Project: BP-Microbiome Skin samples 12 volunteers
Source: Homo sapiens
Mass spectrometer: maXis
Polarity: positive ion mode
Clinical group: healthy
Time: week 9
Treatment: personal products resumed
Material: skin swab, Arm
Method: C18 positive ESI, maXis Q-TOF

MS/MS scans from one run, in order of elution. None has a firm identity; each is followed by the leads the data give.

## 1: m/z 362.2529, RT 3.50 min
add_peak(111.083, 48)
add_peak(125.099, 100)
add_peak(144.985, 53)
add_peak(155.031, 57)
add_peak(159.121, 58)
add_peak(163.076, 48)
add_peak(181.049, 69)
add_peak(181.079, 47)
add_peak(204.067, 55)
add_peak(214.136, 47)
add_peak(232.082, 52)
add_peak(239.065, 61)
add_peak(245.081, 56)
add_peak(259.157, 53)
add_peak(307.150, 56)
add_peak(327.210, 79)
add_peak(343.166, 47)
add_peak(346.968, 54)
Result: Ion formula probably C18H36NO6+. A better scan would help confirm this. Some main peaks are unassigned, so the spectrum may be mixed.

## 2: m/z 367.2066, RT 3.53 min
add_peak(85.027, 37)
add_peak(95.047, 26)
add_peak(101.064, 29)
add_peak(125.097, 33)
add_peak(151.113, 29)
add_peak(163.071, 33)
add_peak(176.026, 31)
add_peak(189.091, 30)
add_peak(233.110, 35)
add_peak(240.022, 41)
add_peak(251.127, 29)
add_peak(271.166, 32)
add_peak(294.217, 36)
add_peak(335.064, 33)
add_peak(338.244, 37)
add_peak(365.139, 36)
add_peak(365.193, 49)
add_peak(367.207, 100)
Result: C16H27N6O4+; most likely C16H26N6O4 as [M+H]+. No structure assigned. A better scan would help confirm this. Estimated probability 0.70.
Peak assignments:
  125.097: C8H13O+
  163.071: C5H11N2O4+
  189.091: C12H13O2+
  367.207: C16H27N6O4+ (precursor)
Possible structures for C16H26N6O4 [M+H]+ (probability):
  CC1CN(c2nc(N)c([N+](=O)[O-])c(N3CC(C)OC(C)C3)n2)CC(C)O1 24%
  something else 76%

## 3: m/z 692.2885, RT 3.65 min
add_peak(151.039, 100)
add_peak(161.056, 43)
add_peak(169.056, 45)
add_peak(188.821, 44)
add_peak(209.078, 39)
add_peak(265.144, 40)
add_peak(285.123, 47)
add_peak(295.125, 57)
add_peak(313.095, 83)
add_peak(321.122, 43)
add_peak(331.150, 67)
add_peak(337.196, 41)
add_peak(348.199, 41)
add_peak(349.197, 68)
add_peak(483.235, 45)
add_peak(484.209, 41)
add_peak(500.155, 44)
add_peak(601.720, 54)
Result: Ion formula probably C34H46NO14+. A better scan would help confirm this. Estimated probability 0.79.
Peak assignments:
  151.039: C8H7O3+
  265.144: C15H21O4+
  331.150: C26H19+
  337.196: C26H25+
  348.199: C16H30NO7+
  483.235: C28H35O7+
  500.155: C25H26NO10+

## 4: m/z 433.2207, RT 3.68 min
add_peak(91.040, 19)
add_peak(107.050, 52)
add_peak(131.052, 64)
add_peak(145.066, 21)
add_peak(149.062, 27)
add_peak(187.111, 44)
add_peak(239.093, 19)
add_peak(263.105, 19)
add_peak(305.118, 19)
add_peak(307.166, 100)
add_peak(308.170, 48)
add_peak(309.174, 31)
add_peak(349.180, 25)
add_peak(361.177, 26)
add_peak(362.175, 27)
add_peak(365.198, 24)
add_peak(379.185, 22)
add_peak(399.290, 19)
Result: Ion formula probably C24H33O7+. A better scan would help confirm this.

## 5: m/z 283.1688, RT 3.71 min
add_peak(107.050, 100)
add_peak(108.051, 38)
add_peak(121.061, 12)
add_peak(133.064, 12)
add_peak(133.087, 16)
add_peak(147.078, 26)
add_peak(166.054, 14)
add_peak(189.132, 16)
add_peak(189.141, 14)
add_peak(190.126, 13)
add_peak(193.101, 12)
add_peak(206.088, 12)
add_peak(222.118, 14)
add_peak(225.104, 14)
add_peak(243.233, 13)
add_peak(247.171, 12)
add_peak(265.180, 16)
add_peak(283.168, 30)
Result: Ion formula probably C19H23O2+. Some main peaks are unassigned, so the spectrum may be mixed.

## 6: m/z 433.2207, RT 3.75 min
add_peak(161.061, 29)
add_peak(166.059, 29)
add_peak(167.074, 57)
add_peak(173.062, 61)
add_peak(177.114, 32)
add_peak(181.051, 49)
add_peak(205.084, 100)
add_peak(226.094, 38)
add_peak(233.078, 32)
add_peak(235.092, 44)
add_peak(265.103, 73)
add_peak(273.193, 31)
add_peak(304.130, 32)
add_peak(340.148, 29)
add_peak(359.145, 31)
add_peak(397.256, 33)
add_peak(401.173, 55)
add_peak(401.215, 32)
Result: Ion formula probably C24H33O7+. A better scan would help confirm this. Some main peaks are unassigned, so the spectrum may be mixed.

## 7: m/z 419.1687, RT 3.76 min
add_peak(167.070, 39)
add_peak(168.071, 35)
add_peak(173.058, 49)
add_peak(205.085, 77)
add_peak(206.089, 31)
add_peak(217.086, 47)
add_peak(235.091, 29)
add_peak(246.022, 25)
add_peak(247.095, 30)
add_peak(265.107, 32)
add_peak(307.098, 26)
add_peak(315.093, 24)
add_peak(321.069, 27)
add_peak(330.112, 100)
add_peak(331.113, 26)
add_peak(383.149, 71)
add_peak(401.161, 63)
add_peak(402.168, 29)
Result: Tentatively syringaresinol, COc1cc(C2OCC3C(c4cc(OC)c(O)c(OC)c4)OCC23)cc(OC)c1O (C22H26O8, [M+H]+). Estimated probability 0.56.
Peak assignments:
  167.070: C9H11O3+
  205.085: C12H13O3+
  217.086: C13H13O3+
  247.095: C14H15O4+
  265.107: C14H17O5+
  307.098: C19H15O4+
  383.149: C22H23O6+
  401.161: C22H25O7+
Possible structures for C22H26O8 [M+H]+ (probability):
  syringaresinol, COc1cc(C2OCC3C(c4cc(OC)c(O)c(OC)c4)OCC23)cc(OC)c1O 56%
  something else 44%

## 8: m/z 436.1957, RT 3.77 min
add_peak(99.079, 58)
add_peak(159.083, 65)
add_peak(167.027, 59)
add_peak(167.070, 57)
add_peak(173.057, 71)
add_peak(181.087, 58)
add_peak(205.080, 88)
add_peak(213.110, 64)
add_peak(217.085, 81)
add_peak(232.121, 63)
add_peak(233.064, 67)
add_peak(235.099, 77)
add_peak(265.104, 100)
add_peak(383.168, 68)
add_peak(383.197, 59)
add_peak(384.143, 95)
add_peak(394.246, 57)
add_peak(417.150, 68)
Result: Ion formula probably C22H30NO8+.

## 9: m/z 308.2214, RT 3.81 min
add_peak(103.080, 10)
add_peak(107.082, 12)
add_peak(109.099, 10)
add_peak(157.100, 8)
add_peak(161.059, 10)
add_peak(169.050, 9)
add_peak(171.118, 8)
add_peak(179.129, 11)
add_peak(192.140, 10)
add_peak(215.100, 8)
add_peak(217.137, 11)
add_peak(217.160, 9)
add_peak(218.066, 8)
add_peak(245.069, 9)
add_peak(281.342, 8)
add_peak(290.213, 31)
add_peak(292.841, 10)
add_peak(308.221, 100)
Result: Ion formula probably C18H30NO3+.

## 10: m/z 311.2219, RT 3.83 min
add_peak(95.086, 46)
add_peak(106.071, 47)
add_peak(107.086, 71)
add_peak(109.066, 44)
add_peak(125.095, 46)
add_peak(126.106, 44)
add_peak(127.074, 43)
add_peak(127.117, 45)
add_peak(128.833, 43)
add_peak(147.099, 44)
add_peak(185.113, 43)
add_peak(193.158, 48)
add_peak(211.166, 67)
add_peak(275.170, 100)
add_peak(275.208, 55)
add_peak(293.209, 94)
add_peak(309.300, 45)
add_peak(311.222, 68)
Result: Composition C18H31O4+; not identified further. A better scan would help confirm this. Some main peaks are unassigned, so the spectrum may be mixed.

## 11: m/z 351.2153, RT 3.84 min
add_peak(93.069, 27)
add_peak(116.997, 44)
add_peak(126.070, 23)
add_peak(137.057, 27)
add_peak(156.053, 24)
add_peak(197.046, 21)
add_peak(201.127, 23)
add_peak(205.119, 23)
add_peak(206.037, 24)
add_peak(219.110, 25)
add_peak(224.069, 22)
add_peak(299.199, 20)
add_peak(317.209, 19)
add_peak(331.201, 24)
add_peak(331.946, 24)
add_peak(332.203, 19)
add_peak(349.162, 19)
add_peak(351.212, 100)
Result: No confident match or formula.

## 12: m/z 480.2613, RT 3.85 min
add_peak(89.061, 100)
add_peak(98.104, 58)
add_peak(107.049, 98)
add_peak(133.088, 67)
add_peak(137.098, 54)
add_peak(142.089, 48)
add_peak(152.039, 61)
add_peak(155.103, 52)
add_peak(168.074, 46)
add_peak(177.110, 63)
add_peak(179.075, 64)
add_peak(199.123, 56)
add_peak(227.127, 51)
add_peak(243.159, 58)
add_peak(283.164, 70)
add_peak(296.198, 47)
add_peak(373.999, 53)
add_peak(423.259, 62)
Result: Ion formula probably C25H38NO8+. This spectrum alone may not be enough to confirm it.

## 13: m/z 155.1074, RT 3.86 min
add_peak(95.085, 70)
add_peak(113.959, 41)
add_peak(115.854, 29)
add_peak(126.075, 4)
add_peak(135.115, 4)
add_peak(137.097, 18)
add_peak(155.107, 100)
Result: Ion formula probably C9H15O2+. Estimated probability 0.78.
Peak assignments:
  95.085: C7H11+
  137.097: C9H13O+
  155.107: C9H15O2+ (precursor)
Possible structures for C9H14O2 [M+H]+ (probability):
  (2-methylidenecyclohexyl) acetate, C=C1CCCCC1OC(C)=O 8%
  methyl 2,2-dimethyl-3-methylidenecyclobutane-1-carboxylate, C=C1CC(C(=O)OC)C1(C)C 4%
  something else 88%

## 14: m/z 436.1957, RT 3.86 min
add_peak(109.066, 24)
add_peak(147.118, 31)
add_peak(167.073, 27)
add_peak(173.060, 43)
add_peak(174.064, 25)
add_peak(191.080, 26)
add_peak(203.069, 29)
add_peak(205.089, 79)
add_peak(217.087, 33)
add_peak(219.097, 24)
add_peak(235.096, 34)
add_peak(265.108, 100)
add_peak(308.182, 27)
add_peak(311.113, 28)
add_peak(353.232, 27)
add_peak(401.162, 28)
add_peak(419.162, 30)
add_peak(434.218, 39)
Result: Ion formula probably C22H30NO8+. Estimated probability 0.85.
Peak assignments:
  147.118: C11H15+
  173.060: C11H9O2+
  203.069: C12H11O3+
  217.087: C13H13O3+
  235.096: C13H15O4+
  265.108: C14H17O5+
  311.113: C15H19O7+
  401.162: C22H25O7+

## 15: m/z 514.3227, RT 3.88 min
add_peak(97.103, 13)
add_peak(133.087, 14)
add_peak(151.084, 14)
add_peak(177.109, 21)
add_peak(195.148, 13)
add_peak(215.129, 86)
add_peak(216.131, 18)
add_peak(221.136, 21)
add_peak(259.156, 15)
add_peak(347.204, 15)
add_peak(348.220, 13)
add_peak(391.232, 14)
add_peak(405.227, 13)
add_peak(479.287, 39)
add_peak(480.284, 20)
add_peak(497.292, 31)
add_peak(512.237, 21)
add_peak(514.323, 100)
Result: Composition C23H48NO11+; not identified further. A better scan would help confirm this.

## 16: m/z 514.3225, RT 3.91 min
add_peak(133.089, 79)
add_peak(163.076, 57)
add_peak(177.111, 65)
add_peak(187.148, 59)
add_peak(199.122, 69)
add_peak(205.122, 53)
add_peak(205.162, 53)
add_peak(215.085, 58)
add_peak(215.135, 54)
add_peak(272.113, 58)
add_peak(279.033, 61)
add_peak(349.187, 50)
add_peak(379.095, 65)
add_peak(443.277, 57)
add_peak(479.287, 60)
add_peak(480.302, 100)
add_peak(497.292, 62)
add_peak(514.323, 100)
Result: Composition C23H48NO11+; not identified further. A better scan would help confirm this.

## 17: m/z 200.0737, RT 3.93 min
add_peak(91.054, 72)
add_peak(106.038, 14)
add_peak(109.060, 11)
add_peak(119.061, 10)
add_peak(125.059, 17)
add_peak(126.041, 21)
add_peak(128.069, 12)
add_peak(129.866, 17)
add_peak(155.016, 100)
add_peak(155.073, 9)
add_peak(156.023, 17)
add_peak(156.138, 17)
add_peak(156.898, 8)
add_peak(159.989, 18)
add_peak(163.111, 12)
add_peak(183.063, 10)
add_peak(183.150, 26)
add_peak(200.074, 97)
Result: C9H14NO2S+; most likely C9H13NO2S as [M+H]+. No structure assigned. Estimated probability 0.86.
Peak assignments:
  91.054: C7H7+
  125.059: C7H9O2+
  128.069: C6H10NO2+
  155.016: C7H7O2S+
  200.074: C9H14NO2S+ (precursor)
Possible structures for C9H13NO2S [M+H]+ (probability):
  Ethyl tosylamide, CCNS(=O)(=O)c1ccc(C)cc1 23%
  N-Ethyl-o-toluenesulfonamide, CCNS(=O)(=O)c1ccccc1C 16%
  something else 61%

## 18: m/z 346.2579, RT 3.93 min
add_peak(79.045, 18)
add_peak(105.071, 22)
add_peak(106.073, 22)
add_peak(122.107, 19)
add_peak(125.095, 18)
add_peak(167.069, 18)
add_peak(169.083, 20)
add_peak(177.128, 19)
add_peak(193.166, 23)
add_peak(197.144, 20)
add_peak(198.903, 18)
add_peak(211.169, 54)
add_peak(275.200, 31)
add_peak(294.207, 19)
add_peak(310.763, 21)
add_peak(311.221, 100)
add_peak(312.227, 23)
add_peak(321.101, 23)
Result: Ion formula probably C18H36NO5+. A better scan would help confirm this. Some main peaks are unassigned, so the spectrum may be mixed.

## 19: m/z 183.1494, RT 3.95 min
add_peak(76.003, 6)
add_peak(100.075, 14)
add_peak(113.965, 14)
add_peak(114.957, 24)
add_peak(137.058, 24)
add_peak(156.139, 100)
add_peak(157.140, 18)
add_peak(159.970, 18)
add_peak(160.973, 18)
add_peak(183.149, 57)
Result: Ion formula probably C10H19N2O+. A better scan would help confirm this.

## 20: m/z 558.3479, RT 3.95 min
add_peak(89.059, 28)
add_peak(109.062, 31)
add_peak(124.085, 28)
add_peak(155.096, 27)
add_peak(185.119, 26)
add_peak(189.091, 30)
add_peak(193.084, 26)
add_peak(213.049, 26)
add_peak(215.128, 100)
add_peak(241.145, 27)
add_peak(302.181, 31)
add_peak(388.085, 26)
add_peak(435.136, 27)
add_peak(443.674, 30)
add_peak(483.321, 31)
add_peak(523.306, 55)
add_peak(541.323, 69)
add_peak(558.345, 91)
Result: Composition C25H52NO12+; not identified further. A better scan would help confirm this.

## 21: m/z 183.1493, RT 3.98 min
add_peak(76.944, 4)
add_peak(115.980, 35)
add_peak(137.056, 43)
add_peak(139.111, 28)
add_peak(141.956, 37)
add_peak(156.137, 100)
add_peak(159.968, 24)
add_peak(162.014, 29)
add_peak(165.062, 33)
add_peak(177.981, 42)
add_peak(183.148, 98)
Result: Ion formula probably C10H19N2O+. A better scan would help confirm this.

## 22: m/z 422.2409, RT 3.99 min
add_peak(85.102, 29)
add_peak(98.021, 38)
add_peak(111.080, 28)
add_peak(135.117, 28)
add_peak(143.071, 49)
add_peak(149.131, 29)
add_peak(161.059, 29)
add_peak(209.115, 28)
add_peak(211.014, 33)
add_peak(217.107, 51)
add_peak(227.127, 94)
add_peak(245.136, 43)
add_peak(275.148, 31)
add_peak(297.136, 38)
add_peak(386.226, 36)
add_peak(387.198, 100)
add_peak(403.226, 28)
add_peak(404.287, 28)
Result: By mass alone: 135.117 C10H15+, 85.102 C6H13+.

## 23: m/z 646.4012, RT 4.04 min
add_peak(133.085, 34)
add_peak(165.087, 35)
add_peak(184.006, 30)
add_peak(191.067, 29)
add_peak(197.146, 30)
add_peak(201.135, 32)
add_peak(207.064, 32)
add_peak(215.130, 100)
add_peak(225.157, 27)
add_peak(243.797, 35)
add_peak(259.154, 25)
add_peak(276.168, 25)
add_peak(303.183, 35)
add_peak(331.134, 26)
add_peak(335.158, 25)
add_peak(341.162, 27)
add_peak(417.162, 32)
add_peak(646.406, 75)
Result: Unknown.

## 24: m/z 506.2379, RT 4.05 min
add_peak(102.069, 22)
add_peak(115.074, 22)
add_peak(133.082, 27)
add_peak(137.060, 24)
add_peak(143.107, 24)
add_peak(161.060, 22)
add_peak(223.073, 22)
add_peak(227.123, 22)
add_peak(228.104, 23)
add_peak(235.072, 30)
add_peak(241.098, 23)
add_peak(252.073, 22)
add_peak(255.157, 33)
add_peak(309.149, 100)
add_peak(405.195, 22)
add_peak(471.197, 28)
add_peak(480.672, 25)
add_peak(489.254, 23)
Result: Mass differences fit H2O + NH3 to 471.197.

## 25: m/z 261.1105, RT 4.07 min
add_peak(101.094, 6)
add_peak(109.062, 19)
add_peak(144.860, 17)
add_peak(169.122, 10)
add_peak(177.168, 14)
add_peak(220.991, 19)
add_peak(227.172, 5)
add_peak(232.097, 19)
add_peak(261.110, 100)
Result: Ion formula probably C13H18NaO4+. This ion alone may not settle the call.
